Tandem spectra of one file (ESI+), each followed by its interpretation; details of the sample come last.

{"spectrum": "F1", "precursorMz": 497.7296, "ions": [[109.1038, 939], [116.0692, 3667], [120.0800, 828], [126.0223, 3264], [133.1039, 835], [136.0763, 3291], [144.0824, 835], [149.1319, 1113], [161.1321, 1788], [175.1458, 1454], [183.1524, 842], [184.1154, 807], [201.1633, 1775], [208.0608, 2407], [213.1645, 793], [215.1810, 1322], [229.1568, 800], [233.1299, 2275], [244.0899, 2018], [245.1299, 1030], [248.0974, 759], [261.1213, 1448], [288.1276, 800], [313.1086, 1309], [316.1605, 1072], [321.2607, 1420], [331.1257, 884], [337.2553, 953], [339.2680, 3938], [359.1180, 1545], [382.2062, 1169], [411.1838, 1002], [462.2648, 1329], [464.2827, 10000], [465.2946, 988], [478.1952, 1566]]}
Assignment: Small ions: 161.1321 C12H17+, 149.1319 C11H17+, 136.0763 C8H10NO+, 120.0800 C8H10N+. Commonly read as 136.0763 (tyrosine immonium), though other structures fit. tR 431 s.

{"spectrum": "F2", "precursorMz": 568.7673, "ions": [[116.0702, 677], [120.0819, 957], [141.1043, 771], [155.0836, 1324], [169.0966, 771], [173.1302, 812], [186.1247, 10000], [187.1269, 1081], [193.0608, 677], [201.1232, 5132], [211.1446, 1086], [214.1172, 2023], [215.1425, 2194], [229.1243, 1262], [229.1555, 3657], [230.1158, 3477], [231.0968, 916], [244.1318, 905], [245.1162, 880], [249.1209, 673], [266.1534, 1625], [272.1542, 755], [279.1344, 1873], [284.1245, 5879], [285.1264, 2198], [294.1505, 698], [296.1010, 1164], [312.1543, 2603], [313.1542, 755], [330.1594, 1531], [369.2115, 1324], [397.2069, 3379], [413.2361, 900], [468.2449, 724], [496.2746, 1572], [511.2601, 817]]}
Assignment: Small ions: 116.0702 C5H10NO2+. tR 393 s.

{"spectrum": "F3", "precursorMz": 757.3768, "ions": [[116.0734, 120], [154.0845, 139], [170.0602, 144], [183.1529, 255], [186.1273, 134], [199.1069, 1775, "C9H15N2O3+"], [200.1109, 167], [201.1263, 168], [216.1431, 126], [218.1128, 112], [227.1029, 4272], [228.1056, 741], [229.0715, 129], [229.1178, 1135], [229.1529, 350], [230.1204, 189], [244.1295, 419], [245.1141, 211], [247.1289, 875], [267.1344, 4482], [268.1372, 883], [284.1207, 135], [298.1744, 137], [326.1685, 635], [327.1693, 203], [344.1814, 10000, "C15H26N3O6+"], [345.1830, 1659], [346.1758, 163], [374.1695, 127], [386.2105, 146], [397.2137, 188], [414.2019, 659, "C22H28N3O5+"], [415.2089, 231], [466.2014, 118], [511.2560, 279], [588.2901, 125]]}
Assignment: Tentative composition C37H53N6O11+. Confidence 0.78. tR 409 s.

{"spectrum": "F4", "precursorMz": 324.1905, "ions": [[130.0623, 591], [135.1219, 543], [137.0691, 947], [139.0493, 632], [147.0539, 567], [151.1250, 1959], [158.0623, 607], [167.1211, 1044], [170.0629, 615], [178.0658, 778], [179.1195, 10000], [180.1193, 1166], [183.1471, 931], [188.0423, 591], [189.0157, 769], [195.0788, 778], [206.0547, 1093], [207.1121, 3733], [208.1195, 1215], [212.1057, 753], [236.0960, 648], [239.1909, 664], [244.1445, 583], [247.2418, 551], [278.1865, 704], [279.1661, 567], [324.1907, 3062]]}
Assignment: Ion formula C16H26N3O4+; adduct and structure open. A better scan would help confirm this. tR 416 s.

{"spectrum": "F5", "precursorMz": 994.4546, "ions": [[116.0749, 812], [229.1546, 1009, "C11H21N2O3+"], [233.1292, 3979, "C13H17N2O2+"], [244.0936, 776, "C10H10N7O+"], [245.1169, 824, "C15H17O3+"], [248.0882, 661], [261.1231, 8618, "C14H17N2O3+"], [262.1277, 1656], [279.1333, 947], [344.1791, 622], [345.1689, 653], [359.1175, 2998], [376.1862, 10000], [377.1855, 1832], [427.1833, 1087], [443.1489, 583], [461.1683, 807], [472.2015, 796], [478.1950, 1247], [488.1715, 619], [489.1615, 745], [489.2705, 1903], [490.2719, 717], [504.2502, 919], [506.1854, 3022], [507.1895, 656], [573.2658, 880], [574.2470, 858], [591.2757, 2886], [592.2773, 1053], [601.2632, 983], [602.2549, 695], [619.2672, 5601], [620.2814, 1597], [879.3763, 2194, "C43H55N6O14+"], [994.4521, 1981, "C47H64N9O15+ (precursor)"]]}
Assignment: Tentative composition C47H64N9O15+. Confidence 0.61. tR 403 s.

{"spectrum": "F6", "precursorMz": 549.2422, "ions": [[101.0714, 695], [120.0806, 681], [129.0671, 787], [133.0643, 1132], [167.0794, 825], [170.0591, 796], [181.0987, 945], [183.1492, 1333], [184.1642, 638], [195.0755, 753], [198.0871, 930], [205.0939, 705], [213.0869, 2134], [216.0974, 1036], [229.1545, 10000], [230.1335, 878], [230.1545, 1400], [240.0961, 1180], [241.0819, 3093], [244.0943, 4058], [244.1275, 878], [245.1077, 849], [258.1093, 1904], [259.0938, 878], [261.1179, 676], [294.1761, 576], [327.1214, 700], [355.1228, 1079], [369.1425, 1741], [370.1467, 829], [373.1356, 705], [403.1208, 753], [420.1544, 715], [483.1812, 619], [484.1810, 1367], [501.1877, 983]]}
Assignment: Small ions: 120.0806 C8H10N+, 101.0714 C4H9N2O+. tR 414 s.

{"spectrum": "F7", "precursorMz": 448.3052, "ions": [[105.0723, 418], [119.0861, 1032, "C9H11+"], [120.0810, 416, "C8H10N+"], [121.0634, 625, "C8H9O+"], [121.1024, 826], [135.0835, 656], [135.1184, 594], [137.0926, 463], [147.0780, 547], [147.1122, 430], [157.1016, 583, "C12H13+"], [159.1132, 731], [161.0970, 720], [161.1332, 491], [162.1398, 614], [173.0950, 999, "C12H13O+"], [175.1147, 1886], [175.1435, 792], [176.1195, 424], [189.1604, 416], [199.1506, 823], [201.1274, 1313, "C14H17O+"], [215.1428, 1353, "C15H19O+"], [215.1784, 430, "C16H23+"], [223.1503, 700], [227.1416, 1027, "C16H19O+"], [227.1795, 499, "C17H23+"], [229.1564, 1213], [243.1766, 652], [271.2097, 963], [309.2533, 589], [337.2496, 3472, "C24H33O+"], [355.2615, 10000, "C24H35O2+ (loss of C2H7NO3)"], [356.2651, 2881], [373.2802, 430], [430.2994, 898]]}
Assignment: Ion formula C26H42NO5+; adduct and structure open. Likely class: Steroids and steroid derivatives. A better scan would help confirm this. Confidence 0.95. tR 462 s.

{"spectrum": "F8", "precursorMz": 673.3527, "ions": [[169.0579, 112, "C5H10N2NaO3+"], [211.1469, 108, "C16H19+"], [229.1549, 178], [231.1009, 78], [244.1278, 150, "C10H18N3O4+"], [245.1136, 251], [266.1128, 405], [309.1791, 79], [312.1516, 85], [324.1642, 86], [326.1780, 81], [334.1720, 302], [360.1937, 92], [402.2361, 486], [403.2406, 118], [417.2175, 170], [430.2305, 183], [445.2089, 153, "C22H29N4O6+"], [448.2484, 211], [449.2390, 84], [462.2286, 880], [463.2386, 175], [499.2914, 162], [526.2982, 88], [527.2817, 136], [544.3145, 103], [545.2969, 2610, "C28H41N4O7+"], [546.2962, 735], [547.3049, 179], [628.3298, 1100, "C30H47N5NaO8+ (loss of CH3NO)"], [629.3553, 360], [630.3391, 135], [656.3293, 647], [657.3331, 206], [658.3266, 82], [673.3538, 10000, "C31H50N6NaO9+ (precursor)"]]}
Assignment: C31H50N6NaO9+; most likely C31H50N6O9 as [M+Na]+. No structure assigned. Confidence 0.76. tR 411 s.

{"spectrum": "F9", "precursorMz": 673.3527, "ions": [[136.0776, 65], [169.0572, 69], [227.1034, 59], [229.1521, 92], [244.1292, 108], [245.1158, 143, "C15H17O3+"], [266.1082, 250, "C7H16N5O6+"], [309.1778, 54], [334.1742, 296], [335.1799, 65], [349.1772, 57], [397.2022, 54], [402.2394, 446], [403.2376, 86], [417.2114, 185], [430.2293, 184], [445.2136, 95], [448.2391, 278], [449.2444, 62], [462.2309, 722], [463.2357, 213], [483.2883, 81], [499.2886, 106], [526.2996, 62], [527.2859, 252, "C28H39N4O6+"], [545.2939, 2500], [546.2963, 612], [547.2986, 133], [560.2294, 95], [628.3310, 1242, "C30H47N5NaO8+ (loss of CH3NO)"], [629.3367, 378], [630.3357, 151], [656.3256, 608, "C31H47N5NaO9+ (loss of NH3)"], [657.3301, 208], [658.3318, 57], [673.3522, 10000, "C31H50N6NaO9+ (precursor)"]]}
Assignment: C31H50N6NaO9+; most likely C31H50N6O9 as [M+Na]+. No structure assigned. Confidence 0.78. tR 413 s.

{"spectrum": "F10", "precursorMz": 798.3275, "ions": [[155.0845, 549, "C12H11+"], [183.1492, 602, "C10H19N2O+"], [207.1163, 502, "C16H15+"], [212.1051, 561], [215.1404, 497, "C13H20NaO+"], [229.1566, 829], [230.1130, 777], [233.1285, 905], [244.1243, 1186, "C5H18N5O6+"], [245.1311, 1168], [263.1402, 567, "C17H20NaO+"], [267.1347, 467], [274.0988, 730], [284.1245, 625], [285.1197, 485], [303.1754, 526], [362.1244, 905], [372.1467, 461], [437.1738, 573], [437.2076, 689], [438.2062, 917], [441.1840, 829], [459.1892, 3745], [460.1888, 1840], [499.2050, 485], [517.2161, 736], [527.2016, 514], [528.2196, 1186], [574.2090, 1600], [596.2250, 923], [601.3046, 713], [649.3035, 461], [710.3368, 724], [713.2995, 573], [796.3531, 759], [798.3302, 10000, "C35H49N7NaO13+ (precursor)"]]}
Assignment: C35H49N7NaO13+; most likely C35H49N7O13 as [M+Na]+. No structure assigned. Another ion of the same compound would help confirm this. Confidence 0.76. tR 462 s.

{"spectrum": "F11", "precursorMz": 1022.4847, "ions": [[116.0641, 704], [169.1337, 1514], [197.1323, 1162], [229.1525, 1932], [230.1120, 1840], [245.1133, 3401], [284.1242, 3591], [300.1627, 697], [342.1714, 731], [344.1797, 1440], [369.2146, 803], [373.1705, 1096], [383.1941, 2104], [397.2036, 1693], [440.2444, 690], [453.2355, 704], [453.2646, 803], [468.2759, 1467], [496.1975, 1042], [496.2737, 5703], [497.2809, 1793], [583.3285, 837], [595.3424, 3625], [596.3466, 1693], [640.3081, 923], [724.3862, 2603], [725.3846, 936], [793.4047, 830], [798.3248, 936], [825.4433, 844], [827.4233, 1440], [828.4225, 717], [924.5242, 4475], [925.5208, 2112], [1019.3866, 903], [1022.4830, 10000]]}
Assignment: Small ions: 169.1337 C9H17N2O+. tR 425 s.

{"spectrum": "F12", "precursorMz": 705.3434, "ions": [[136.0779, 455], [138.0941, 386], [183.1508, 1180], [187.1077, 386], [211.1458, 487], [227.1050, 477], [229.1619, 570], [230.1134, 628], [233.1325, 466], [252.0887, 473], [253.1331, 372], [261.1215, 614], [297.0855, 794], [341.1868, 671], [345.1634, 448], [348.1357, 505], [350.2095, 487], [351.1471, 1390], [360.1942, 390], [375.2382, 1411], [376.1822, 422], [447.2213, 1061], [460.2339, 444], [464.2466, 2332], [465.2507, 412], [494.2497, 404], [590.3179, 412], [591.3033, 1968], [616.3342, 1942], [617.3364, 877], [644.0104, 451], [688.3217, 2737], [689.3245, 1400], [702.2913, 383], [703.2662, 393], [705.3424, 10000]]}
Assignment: No confident match or formula. tR 418 s.

{"spectrum": "F13", "precursorMz": 776.3485, "ions": [[136.0758, 3440, "C8H10NO+"], [159.0780, 1282, "C9H9N3+•"], [188.0674, 466, "C7H6N7+"], [197.1328, 1263, "C15H17+"], [203.1027, 10000], [204.0946, 562], [211.1402, 590, "C6H19N4O4+"], [225.1240, 1646, "C11H17N2O3+"], [229.1588, 844, "C16H21O+"], [239.1324, 484], [244.1276, 1194, "C10H18N3O4+"], [245.1127, 867], [252.1392, 470], [261.1229, 595, "C14H17N2O3+"], [263.1075, 516, "C7H15N6O5+"], [294.1461, 742], [299.1026, 479], [302.1337, 512], [340.1402, 1346, "C17H18N5O3+"], [341.1804, 604], [344.1760, 636], [365.1853, 779, "C22H25N2O3+"], [366.1701, 977], [383.1952, 2236], [411.1875, 9985], [412.1961, 1646], [428.2163, 950], [437.1931, 632], [508.2578, 512], [544.2725, 627], [546.2516, 664], [574.2484, 1028], [730.3182, 484], [736.3575, 507], [774.3057, 562], [776.3376, 512, "C35H50N7O13+ (precursor)"]]}
Assignment: C35H50N7O13+; most likely C35H49N7O13 as [M+H]+. No structure assigned. Confidence 0.84. tR 462 s.

{"spectrum": "F14", "precursorMz": 798.3286, "ions": [[116.0699, 170], [197.1252, 173], [203.1033, 291], [215.1405, 188], [229.1593, 201], [230.1165, 280, "C14H16NO2+"], [244.1329, 337, "C15H18NO2+"], [245.1245, 342], [326.1667, 166], [362.1305, 252], [372.1536, 402], [397.1952, 209], [411.1886, 345], [433.1693, 217], [441.1732, 422], [442.1735, 215], [450.1927, 173], [455.2364, 154], [459.1201, 195], [459.1849, 6123], [460.1905, 1650], [461.1892, 446], [528.2127, 460], [556.2092, 364], [557.1955, 352], [574.2136, 1593], [575.2262, 266], [576.2156, 242], [596.2382, 200], [711.2952, 681], [712.2981, 227], [754.3326, 271, "C34H49N7NaO11+ (loss of CO2)"], [755.3102, 196], [780.3159, 509, "C35H47N7NaO12+ (loss of H2O)"], [781.3186, 190], [798.3302, 10000, "C35H49N7NaO13+ (precursor)"]]}
Assignment: C35H49N7NaO13+; most likely C35H49N7O13 as [M+Na]+. No structure assigned. Another ion of the same compound would help confirm this. Confidence 0.88. tR 424 s.

{"spectrum": "F15", "precursorMz": 673.3510, "ions": [[120.0834, 692], [121.0868, 397], [166.0856, 476, "C9H12NO2+"], [167.0780, 428], [171.0795, 483, "C12H11O+"], [171.1138, 456], [183.1539, 436], [185.1575, 456], [203.1027, 916], [207.1018, 511, "C12H15O3+"], [215.1412, 825], [217.1216, 739, "C14H17O2+"], [227.1006, 503], [229.1131, 472, "C5H17N4O6+"], [229.1542, 1627], [230.1164, 566, "C14H16NO2+"], [230.1552, 436], [244.1283, 1604, "C10H18N3O4+"], [245.1134, 1604], [266.1068, 401, "C5H17N5NaO6+"], [273.1551, 444], [284.1293, 912], [294.1518, 428, "C11H21N5NaO3+"], [334.1755, 381], [338.1498, 401], [402.2325, 472], [462.1931, 440, "C19H29N5NaO7+"], [462.2291, 515, "C20H33N5NaO6+"], [462.2570, 723], [527.2824, 696], [545.2951, 3054], [546.2986, 491], [628.3296, 1223, "C30H47N5NaO8+ (loss of CH3NO)"], [629.3433, 1144], [656.3247, 790, "C31H47N5NaO9+ (loss of NH3)"], [673.3502, 10000, "C31H50N6NaO9+ (precursor)"]]}
Assignment: C31H50N6NaO9+; most likely C31H50N6O9 as [M+Na]+. No structure assigned. A better scan would help confirm this. Confidence 0.72. tR 408 s.

{"spectrum": "F16", "precursorMz": 798.3286, "ions": [[116.0706, 310, "C5H10NO2+"], [147.0739, 338], [183.1459, 370, "C8H20N2NaO+"], [203.1037, 288], [229.1553, 1203], [230.1115, 427], [244.1369, 531], [272.1573, 281], [344.1717, 247], [362.1292, 492], [365.1747, 255], [372.1498, 396], [373.1539, 365], [388.1557, 346], [397.1811, 660], [428.1984, 291], [433.1706, 358], [441.1714, 840], [459.1839, 7554], [460.1900, 2084], [487.1785, 355], [528.1973, 511], [556.2001, 329], [557.1943, 406], [568.2445, 406], [574.2139, 1989], [575.2104, 684], [596.2256, 283], [711.2839, 372], [711.3234, 307, "C34H48N4NaO11+ (loss of CHN3O2)"], [712.3018, 430], [737.3448, 293], [754.3244, 446], [755.3310, 315], [780.3176, 557, "C35H47N7NaO12+ (loss of H2O)"], [798.3312, 10000, "C35H49N7NaO13+ (precursor)"]]}
Assignment: C35H49N7NaO13+; most likely C35H49N7O13 as [M+Na]+. No structure assigned. Another ion of the same compound would help confirm this. Confidence 0.86. tR 423 s.

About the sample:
Species: Cutibacterium acnes
Instrument: maXis
Method: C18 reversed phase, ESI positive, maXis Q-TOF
Setting: anaerobic culture
Material: culture supernatant XAD16 extract
Medium: BHI liquid medium
Treatment: monoculture
Strain: KPA171202
Study: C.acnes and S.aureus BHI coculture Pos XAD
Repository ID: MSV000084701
